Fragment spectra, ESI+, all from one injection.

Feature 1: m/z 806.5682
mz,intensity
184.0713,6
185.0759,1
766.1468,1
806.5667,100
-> Ion formula C46H81NO8P+; adduct and structure open. This scan alone may not settle the call. Observed at 0.1 min.

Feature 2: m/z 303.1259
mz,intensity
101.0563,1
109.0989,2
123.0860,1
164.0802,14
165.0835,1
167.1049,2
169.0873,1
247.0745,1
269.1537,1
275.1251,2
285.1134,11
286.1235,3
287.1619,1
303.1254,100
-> Precursor loses H2O to 285.1134. Observed at 0.6 min.

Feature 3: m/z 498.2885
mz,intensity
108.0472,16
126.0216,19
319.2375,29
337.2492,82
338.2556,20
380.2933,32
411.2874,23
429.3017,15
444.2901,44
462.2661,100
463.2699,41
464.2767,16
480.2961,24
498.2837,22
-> Ion formula C26H44NO6S+; adduct and structure open. Observed at 0.7 min.

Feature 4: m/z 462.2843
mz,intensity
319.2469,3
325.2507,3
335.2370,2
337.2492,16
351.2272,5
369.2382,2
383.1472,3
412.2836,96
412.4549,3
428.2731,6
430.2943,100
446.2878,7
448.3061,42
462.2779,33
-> Tentative composition C26H40NO6+. This scan alone may not settle the call. Observed at 0.9 min.

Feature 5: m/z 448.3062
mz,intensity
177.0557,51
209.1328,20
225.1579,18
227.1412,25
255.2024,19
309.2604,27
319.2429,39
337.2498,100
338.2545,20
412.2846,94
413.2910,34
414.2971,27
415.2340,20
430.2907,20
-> Ion formula C26H42NO5+; adduct and structure open. Observed at 1.0 min.

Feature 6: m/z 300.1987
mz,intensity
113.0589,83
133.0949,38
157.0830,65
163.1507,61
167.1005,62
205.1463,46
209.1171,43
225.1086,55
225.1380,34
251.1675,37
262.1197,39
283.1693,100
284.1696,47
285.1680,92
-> No confident match or formula. Observed at 1.4 min.

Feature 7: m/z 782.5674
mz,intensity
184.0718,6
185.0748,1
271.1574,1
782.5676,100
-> Ion C44H81NO8P+, likely [M+H]+ of C44H80NO8P; structure open. Class: Glycerophospholipids. Confidence 0.84. Observed at 1.5 min.

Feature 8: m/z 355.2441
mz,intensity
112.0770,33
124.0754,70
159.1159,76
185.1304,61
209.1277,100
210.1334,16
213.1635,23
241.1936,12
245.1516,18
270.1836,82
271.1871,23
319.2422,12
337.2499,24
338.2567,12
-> Low-mass fragments fit 159.1159 C12H15+. Observed at 1.6 min.

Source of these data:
Source: Homo sapiens
Mass spectrometer: 6520 Quadrupole Time-of-Flight LC/MS
Study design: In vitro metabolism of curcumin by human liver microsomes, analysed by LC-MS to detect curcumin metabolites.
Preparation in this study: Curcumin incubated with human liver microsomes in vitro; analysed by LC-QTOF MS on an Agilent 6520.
Treatment: curcumin
Setting: in vitro incubation
Material: human liver microsomes
Project: curcumin metabolite by human liver microsomes in vitro
